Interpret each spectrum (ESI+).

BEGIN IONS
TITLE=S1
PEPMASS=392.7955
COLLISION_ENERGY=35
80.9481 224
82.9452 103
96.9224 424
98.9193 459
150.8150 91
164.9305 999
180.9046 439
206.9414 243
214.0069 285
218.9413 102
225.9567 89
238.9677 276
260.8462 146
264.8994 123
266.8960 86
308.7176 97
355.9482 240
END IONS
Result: Likely inorganic or metal-containing ion. The spectrum may be mixed. Retention time: 0.7 min.

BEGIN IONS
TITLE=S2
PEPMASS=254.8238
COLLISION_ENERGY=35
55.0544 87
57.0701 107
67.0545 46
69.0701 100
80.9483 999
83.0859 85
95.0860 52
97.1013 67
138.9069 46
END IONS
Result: Probably not a sample metabolite as such: salt cluster ion, Cl4Na5+. Retention time: 0.7 min.

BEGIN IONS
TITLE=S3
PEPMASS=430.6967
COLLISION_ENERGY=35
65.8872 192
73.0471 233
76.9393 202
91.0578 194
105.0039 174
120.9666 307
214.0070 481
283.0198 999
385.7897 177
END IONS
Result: Likely inorganic or metal-containing ion. A better scan would help confirm this. Retention time: 0.7 min.

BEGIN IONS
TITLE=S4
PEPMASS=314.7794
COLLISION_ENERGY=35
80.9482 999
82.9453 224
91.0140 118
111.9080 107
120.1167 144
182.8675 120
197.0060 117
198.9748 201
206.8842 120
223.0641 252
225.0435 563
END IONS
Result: Likely siloxane background ion. Retention time: 0.7 min.

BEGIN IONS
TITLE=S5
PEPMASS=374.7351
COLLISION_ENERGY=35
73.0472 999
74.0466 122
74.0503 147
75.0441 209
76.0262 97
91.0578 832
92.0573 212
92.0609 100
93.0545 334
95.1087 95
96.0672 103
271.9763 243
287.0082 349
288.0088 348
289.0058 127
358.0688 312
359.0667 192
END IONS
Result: Likely inorganic or metal-containing ion. A better scan would help confirm this. The spectrum may be mixed. Retention time: 0.7 min.

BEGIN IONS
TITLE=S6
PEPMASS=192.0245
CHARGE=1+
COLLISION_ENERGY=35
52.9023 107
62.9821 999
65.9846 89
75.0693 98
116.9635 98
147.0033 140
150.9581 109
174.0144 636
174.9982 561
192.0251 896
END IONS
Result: Neutral losses: NH3 to 174.9982, H2O to 174.0144, CH3NO to 147.0033, C5H7NO3 to 62.9821. Retention time: 0.7 min.

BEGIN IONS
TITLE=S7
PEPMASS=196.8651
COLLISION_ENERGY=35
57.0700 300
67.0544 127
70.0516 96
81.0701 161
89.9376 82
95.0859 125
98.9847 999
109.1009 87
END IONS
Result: Not annotated. Retention time: 0.7 min.

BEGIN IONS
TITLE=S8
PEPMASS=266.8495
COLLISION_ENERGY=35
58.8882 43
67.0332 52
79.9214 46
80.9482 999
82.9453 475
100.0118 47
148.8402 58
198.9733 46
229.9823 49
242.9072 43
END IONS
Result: Likely inorganic or metal-containing ion. A better scan would help confirm this. Retention time: 0.7 min.

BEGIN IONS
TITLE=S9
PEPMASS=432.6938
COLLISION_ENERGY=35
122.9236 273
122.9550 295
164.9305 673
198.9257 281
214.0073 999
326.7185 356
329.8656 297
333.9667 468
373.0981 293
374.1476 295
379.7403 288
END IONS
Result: Likely inorganic or metal-containing ion. Retention time: 0.7 min.

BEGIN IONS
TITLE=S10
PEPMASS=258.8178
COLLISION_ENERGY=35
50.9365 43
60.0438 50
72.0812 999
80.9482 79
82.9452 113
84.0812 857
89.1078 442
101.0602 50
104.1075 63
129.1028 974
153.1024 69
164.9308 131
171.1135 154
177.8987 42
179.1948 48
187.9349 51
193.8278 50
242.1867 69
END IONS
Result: Likely inorganic or metal-containing ion. A better scan would help confirm this. The spectrum may be mixed. Retention time: 0.7 min.

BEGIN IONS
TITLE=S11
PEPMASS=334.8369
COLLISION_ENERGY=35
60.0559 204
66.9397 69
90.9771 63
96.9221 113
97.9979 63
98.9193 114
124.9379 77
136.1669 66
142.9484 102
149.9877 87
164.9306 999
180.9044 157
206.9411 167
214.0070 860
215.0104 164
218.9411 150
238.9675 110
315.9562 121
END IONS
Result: Likely inorganic or metal-containing ion. The spectrum may be mixed. Retention time: 0.7 min.

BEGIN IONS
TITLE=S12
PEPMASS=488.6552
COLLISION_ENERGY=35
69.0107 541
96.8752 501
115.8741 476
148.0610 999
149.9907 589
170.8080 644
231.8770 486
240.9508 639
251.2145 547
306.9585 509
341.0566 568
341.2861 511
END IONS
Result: Likely inorganic or metal-containing ion. A better scan would help confirm this. Retention time: 0.7 min.

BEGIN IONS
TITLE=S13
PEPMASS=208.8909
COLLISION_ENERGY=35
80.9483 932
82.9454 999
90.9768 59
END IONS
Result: Likely inorganic or metal-containing ion. Retention time: 0.7 min.

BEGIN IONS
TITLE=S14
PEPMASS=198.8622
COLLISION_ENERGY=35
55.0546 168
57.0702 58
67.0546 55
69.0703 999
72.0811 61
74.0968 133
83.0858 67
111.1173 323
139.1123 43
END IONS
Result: Unassigned. The spectrum may be mixed. Retention time: 0.7 min.

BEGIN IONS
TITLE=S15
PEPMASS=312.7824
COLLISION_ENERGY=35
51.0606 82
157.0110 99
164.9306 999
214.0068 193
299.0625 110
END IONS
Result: Likely inorganic or metal-containing ion. A better scan would help confirm this. Retention time: 0.7 min.

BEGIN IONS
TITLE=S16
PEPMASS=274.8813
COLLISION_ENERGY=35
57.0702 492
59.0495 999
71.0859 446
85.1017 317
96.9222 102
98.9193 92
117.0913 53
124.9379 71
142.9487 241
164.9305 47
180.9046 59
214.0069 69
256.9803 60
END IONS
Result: Low-mass fragments fit 71.0859 C5H11+, 59.0495 C3H7O+, 57.0702 C4H9+. The spectrum may be mixed. Retention time: 0.7 min.

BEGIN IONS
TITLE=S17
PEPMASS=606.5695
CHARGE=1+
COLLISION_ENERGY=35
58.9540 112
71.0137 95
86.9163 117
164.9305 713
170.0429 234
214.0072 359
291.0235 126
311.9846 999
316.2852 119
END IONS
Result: Likely inorganic or metal-containing ion. Retention time: 0.7 min.

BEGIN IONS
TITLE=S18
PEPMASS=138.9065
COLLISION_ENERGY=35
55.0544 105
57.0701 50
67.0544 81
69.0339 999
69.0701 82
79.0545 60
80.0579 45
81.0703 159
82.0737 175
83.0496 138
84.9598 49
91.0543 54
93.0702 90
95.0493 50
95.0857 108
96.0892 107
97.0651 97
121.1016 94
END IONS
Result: Not annotated. The spectrum may be mixed. Retention time: 0.7 min.

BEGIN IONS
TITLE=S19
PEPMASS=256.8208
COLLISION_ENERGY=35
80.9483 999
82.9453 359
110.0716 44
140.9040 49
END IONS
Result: Likely inorganic or metal-containing ion. Retention time: 0.7 min.

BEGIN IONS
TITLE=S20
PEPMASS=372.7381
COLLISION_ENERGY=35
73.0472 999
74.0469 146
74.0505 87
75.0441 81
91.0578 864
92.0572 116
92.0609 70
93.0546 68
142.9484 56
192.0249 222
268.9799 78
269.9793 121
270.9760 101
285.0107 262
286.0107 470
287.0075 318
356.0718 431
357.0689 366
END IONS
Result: Likely inorganic or metal-containing ion. A better scan would help confirm this. The spectrum may be mixed. Retention time: 0.7 min.

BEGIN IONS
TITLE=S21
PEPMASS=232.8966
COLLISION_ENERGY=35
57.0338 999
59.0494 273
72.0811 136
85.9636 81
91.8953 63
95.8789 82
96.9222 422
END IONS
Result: Likely inorganic or metal-containing ion. A better scan would help confirm this. The spectrum may be mixed. Retention time: 0.7 min.

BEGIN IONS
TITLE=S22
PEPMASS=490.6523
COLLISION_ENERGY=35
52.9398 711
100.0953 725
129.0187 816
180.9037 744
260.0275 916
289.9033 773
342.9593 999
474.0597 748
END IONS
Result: Likely inorganic or metal-containing ion. A better scan would help confirm this. Retention time: 0.7 min.

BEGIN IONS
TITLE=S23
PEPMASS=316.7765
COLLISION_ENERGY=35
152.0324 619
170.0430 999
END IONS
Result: Likely inorganic or metal-containing ion. A better scan would help confirm this. Retention time: 0.7 min.

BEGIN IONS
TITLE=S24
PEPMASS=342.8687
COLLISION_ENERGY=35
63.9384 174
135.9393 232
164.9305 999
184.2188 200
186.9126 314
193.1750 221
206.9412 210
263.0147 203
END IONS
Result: Likely inorganic or metal-containing ion. The spectrum may be mixed. Retention time: 0.7 min.

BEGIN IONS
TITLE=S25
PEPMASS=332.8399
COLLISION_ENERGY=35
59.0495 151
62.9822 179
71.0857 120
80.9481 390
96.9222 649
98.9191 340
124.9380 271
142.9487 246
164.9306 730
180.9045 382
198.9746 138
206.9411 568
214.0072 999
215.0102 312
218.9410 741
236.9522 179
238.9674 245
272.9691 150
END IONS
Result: Likely inorganic or metal-containing ion. The spectrum may be mixed. Retention time: 0.7 min.

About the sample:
Species: Vibrio cholerae
Acquired on: Thermo Fusion Orbitrap
Method: rp pos
Material: bacterial cells
Strain: N16961 background
Sample: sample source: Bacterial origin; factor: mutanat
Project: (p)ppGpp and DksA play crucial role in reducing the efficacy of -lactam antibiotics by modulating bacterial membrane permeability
